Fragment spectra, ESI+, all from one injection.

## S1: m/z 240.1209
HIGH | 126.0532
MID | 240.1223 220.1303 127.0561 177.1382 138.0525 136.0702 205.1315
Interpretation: Tentative composition C12H18NO4+. A better scan would help confirm this. tR 177 s.
Annotated peaks: 126.0532 = C6H8NO2+; 240.1223 = C12H18NO4+ (precursor)

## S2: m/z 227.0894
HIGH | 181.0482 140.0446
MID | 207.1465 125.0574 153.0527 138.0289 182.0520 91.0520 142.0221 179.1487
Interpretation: Likely formula C11H14O5 ([M+H]+, ion C11H15O5+). Class: Benzene and substituted derivatives. A better scan would help confirm this. tR 167 s.
Annotated peaks: 181.0482 = C9H9O4+ (loss of C2H6O)
Structure candidates for C11H14O5 [M+H]+, most likely first: CCOC(=O)c1cc(OC)c(OC)cc1O (in silico) (0.09); ethyl 4-hydroxy-3,5-dimethoxybenzoate, CCOC(=O)c1cc(OC)c(O)c(OC)c1 (0.06); none of these (0.85)

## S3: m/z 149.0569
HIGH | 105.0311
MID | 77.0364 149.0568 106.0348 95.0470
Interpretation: Ranked ion formulas (unconfirmed): C4H9N2O4+, score 0.16. tR 225 s.

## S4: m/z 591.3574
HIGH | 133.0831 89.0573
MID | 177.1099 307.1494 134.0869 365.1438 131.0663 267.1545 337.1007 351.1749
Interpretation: Tentative composition C26H55O14+. A better scan would help confirm this. Much of the strong signal is not assigned to this ion. tR 204 s.

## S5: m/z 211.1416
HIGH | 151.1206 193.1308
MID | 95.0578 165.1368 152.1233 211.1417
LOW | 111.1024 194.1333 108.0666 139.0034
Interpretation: Losses from the precursor: H2O to 193.1308, C2H4O2 to 151.1206. Ranked ion formulas (unconfirmed): C9H20N2NaO2+, score 0.17. tR 188 s.

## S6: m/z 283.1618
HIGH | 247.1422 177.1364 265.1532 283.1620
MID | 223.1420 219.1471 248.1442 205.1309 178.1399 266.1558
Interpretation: Losses from the precursor: H2O to 265.1532, 2 H2O to 247.1422, C2H4O2 to 223.1420, CH2O2 + H2O to 219.1471. tR 170 s.

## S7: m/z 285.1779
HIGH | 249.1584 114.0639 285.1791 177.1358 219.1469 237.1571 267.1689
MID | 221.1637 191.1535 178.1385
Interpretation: Likely formula C14H24N2O4 ([M+H]+, ion C14H25N2O4+). tR 145 s.
Annotated peaks: 191.1535 = C12H19N2+ (loss of C2H6O4); 221.1637 = C13H21N2O+ (loss of CH2O2 + H2O); 249.1584 = C14H21N2O2+ (loss of 2 H2O); 267.1689 = C14H23N2O3+ (loss of H2O); 285.1791 = C14H25N2O4+ (precursor)
Structure candidates for C14H24N2O4 [M+H]+, most likely first: CC(C)(C)CCc1cn2c(n1)C(O)C(O)C(O)C2CO (0.15); CCCCCCc1cnc(C(O)C(O)C(O)CO)cn1 (in silico) (0.03); none of these (0.82)

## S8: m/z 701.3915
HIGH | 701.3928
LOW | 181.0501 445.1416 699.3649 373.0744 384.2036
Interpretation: [M+Na]+ of C30H62O16; best candidate, uncertain: HO-PEG15-OH, OCCOCCOCCOCCOCCOCCOCCOCCOCCOCCOCCOCCOCCOCCOCCO. Class: Organooxygen compounds. This ion alone may not settle the call. tR 213 s.
Annotated peaks: 181.0501 = C9H9O4+; 701.3928 = C30H62NaO16+ (precursor)

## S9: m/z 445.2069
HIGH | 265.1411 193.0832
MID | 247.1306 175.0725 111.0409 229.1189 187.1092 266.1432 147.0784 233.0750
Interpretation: Composition C21H33O10+; not identified further. A better scan would help confirm this. Much of the strong signal is not assigned to this ion. tR 180 s.

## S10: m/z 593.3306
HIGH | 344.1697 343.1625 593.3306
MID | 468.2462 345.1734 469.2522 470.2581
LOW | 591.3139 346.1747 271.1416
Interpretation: Likely formula C33H44N4O6 ([M+H]+, ion C33H45N4O6+). Class: Tetrapyrroles and derivatives. tR 238 s.
Annotated peaks: 468.2462 = C26H34N3O5+; 469.2522 = C30H33N2O3+; 593.3306 = C33H45N4O6+ (precursor)
Structure candidates for C33H44N4O6 [M+H]+, most likely first: CCC1=C(C)C(=O)NC1CC1=NC(=Cc2[nH]c(CC3NC(=O)C(CC)C3C)c(C)c2CCC(=O)O)C(CCC(=O)O)=C1C (in silico) (0.12); CCC=C(C)C(Cc1[nH]c(C=C2N=C(CC3NC(=O)C(C)=C3CC)C(C)=C2CCC(=O)O)c(CCC(=O)O)c1C)NC=O (0.04); none of these (0.84)

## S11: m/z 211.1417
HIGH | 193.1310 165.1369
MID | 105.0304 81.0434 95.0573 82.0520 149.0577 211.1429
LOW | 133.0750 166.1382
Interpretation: Losses from the precursor: H2O to 193.1310, CH2O2 to 165.1369. Ranked ion formulas (unconfirmed): C9H20N2NaO2+, score 0.16. tR 137 s.

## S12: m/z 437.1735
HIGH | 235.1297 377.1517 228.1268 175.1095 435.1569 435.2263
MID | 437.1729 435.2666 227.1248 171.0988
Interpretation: Tentative composition C20H30NaO9+. A better scan would help confirm this. Much of the strong signal is not assigned to this ion. tR 279 s.

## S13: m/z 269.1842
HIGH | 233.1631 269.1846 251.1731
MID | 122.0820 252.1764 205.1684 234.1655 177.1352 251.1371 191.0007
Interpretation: Tentative composition C14H25N2O3+. tR 172 s.
Annotated peaks: 122.0820 = C4H12NO3+; 205.1684 = C13H21N2+ (loss of CH2O2 + H2O); 233.1631 = C14H21N2O+ (loss of 2 H2O); 251.1731 = C14H23N2O2+ (loss of H2O); 269.1846 = C14H25N2O3+ (precursor)

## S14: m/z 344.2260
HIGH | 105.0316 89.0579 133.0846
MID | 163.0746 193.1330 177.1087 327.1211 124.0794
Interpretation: Composition C14H34NO8+; not identified further. A better scan would help confirm this. Much of the strong signal is not assigned to this ion. tR 164 s.

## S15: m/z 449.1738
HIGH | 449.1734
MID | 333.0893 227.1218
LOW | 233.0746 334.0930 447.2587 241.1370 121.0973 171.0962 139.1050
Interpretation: Tentative composition C21H30NaO9+. A better scan would help confirm this. tR 292 s.

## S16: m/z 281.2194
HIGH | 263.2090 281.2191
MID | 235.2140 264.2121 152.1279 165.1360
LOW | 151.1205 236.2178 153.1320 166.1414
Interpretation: Losses from the precursor: H2O to 263.2090, CH2O2 to 235.2140. Ranked ion formulas (unconfirmed): C14H30N2NaO2+, score 0.10. tR 241 s.

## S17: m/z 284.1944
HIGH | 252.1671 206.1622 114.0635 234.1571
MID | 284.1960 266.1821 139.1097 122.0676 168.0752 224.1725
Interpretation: Tentative composition C14H26N3O3+. A better scan would help confirm this. Much of the strong signal is not assigned to this ion. tR 212 s.

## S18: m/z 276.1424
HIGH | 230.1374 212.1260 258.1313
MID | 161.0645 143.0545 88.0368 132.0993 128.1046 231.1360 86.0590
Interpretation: Composition C12H22NO6+; not identified further. A better scan would help confirm this. tR 26 s.
Annotated peaks: 86.0590 = C4H8NO+; 212.1260 = C11H18NO3+ (loss of CH2O2 + H2O); 230.1374 = C11H20NO4+ (loss of CH2O2); 258.1313 = C12H20NO5+ (loss of H2O)
Structure candidates for C12H23NO7 [M+H-H2O]+, most likely first: CC(C)CC(NC(C=O)C(O)C(O)C(O)CO)C(=O)O (0.28); CC(C)CC(NCC(=O)C(O)C(O)C(O)CO)C(=O)O (0.05); none of these (0.67)

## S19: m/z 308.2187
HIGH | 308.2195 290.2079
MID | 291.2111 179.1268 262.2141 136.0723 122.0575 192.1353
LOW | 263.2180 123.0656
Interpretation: Tentative composition C18H30NO3+. A better scan would help confirm this. tR 246 s.

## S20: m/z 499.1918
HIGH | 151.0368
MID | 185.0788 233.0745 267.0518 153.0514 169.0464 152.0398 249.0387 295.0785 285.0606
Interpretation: Ranked ion formulas (unconfirmed): C26H31N2O6S+, score 0.10. tR 224 s.

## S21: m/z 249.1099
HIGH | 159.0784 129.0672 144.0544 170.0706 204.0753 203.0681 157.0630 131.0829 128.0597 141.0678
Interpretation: Tentative composition C14H17O4+. A better scan would help confirm this. Much of the strong signal is not assigned to this ion. tR 199 s.

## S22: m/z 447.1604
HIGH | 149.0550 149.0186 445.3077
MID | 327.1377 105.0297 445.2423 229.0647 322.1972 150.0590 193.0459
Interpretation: Tentative composition C23H27O9+. A better scan would help confirm this. Much of the strong signal is not assigned to this ion. tR 296 s.

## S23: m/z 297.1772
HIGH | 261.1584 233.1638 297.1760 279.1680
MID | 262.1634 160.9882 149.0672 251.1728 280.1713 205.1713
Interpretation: Losses from the precursor: H2O to 279.1680, 2 H2O to 261.1584, CH2O2 to 251.1728. Ranked ion formulas (unconfirmed): C13H26N2NaO4+, score 0.08. tR 181 s.

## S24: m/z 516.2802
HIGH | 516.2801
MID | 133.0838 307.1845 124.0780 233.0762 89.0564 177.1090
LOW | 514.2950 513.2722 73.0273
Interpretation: Low-mass fragments fit 73.0273 C3H5O2+. tR 229 s.

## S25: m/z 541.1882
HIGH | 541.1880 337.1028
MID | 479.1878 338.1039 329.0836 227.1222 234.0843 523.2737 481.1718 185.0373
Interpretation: Composition C23H34NaO13+; not identified further. A better scan would help confirm this. tR 193 s.

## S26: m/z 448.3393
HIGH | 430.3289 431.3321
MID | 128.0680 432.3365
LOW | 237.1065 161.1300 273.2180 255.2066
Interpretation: Tentative composition C27H46NO4+. A better scan would help confirm this. tR 240 s.
Annotated peaks: 430.3289 = C27H44NO3+ (loss of H2O)

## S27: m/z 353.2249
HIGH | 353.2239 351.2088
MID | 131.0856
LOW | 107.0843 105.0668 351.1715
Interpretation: Tentative composition C18H32NaO5+. What was isolated is the M+2 isotope of that ion. tR 288 s.

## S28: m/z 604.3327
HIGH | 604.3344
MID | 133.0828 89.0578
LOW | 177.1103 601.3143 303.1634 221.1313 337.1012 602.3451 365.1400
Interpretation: Not annotated. tR 236 s.

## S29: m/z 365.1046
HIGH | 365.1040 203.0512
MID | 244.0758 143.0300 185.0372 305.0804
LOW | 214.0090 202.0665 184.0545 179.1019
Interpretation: Likely formula C12H22O11 ([M+Na]+, ion C12H22NaO11+). Class: Organooxygen compounds. tR 18 s.
Annotated peaks: 143.0300 = C4H8NaO4+; 203.0512 = C6H12NaO6+; 365.1040 = C12H22NaO11+ (precursor)

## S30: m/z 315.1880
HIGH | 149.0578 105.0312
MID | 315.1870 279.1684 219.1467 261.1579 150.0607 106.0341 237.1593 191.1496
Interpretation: Losses from the precursor: 2 H2O to 279.1684, 3 H2O to 261.1579. tR 118 s.

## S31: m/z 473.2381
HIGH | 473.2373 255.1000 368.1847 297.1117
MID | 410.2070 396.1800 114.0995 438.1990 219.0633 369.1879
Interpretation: Losses from the precursor: H2O + NH3 to 438.1990. Ranked ion formulas (unconfirmed): C22H34N4NaO6+, score 0.17. tR 194 s.

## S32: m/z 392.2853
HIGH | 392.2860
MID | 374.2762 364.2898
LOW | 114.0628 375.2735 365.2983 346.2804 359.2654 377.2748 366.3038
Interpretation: Losses from the precursor: H2O to 374.2762, CO to 364.2898, CH2O2 to 346.2804. tR 296 s.

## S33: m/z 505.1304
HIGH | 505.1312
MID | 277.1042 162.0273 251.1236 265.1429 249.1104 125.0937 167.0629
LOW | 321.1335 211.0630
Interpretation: [M+Na]+ of C22H26O12; a weak lead is 4-Hydroxy-2-methoxyphenol 1-O-(6-O-syringoyl)glucoside, COc1cc(O)ccc1OC1OC(COC(=O)c2cc(OC)c(O)c(OC)c2)C(O)C(O)C1O or something close to it. Class: Tannins. A better scan would help confirm this. tR 201 s.
Annotated peaks: 125.0937 = C6H14NaO+; 251.1236 = C12H20NaO4+; 505.1312 = C22H26NaO12+ (precursor)
Structure candidates for C22H26O12 [M+Na]+, most likely first: COc1cc(OC2OC(COC(=O)c3cc(OC)c(O)c(OC)c3)C(O)C(O)C2O)ccc1O (0.20); 4-Hydroxy-2-methoxyphenol 1-O-(6-O-syringoyl)glucoside, COc1cc(O)ccc1OC1OC(COC(=O)c2cc(OC)c(O)c(OC)c2)C(O)C(O)C1O (0.18); none of these (0.62)

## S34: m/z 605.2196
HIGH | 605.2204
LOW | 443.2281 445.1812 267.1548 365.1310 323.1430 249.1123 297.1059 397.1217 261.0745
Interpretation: [M+Na]+ of C28H38O13; a weak lead is Lyoniresinol 9'-glucoside, COc1cc(C2c3c(cc(OC)c(O)c3OC)CC(CO)C2COC2OC(CO)C(O)C(O)C2O)cc(OC)c1O or something close to it. A better scan would help confirm this. tR 192 s.
Annotated peaks: 267.1548 = C13H24NaO4+; 365.1310 = C11H25O13+; 397.1217 = C20H22NaO7+; 605.2204 = C28H38NaO13+ (precursor)
Structure candidates for C28H38O13 [M+Na]+, most likely first: Lyoniresinol 9'-glucoside, COc1cc(C2c3c(cc(OC)c(O)c3OC)CC(CO)C2COC2OC(CO)C(O)C(O)C2O)cc(OC)c1O (0.61); Lyoniresinol 9-glucoside, COc1cc(C2c3c(cc(OC)c(O)c3OC)CC(COC3OC(CO)C(O)C(O)C3O)C2CO)cc(OC)c1O (0.10); none of these (0.29)

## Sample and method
Organism or sample type: Homo sapiens
Acquired on: maXis
Preparation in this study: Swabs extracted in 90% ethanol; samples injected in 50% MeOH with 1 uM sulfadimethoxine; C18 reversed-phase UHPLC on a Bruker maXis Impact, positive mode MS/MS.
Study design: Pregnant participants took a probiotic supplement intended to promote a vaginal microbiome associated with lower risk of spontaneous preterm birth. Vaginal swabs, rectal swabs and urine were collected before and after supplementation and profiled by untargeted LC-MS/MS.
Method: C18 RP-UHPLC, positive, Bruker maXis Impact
Material: rectal swab
Clinical group: pregnant
Treatment: after probiotic supplement
Project: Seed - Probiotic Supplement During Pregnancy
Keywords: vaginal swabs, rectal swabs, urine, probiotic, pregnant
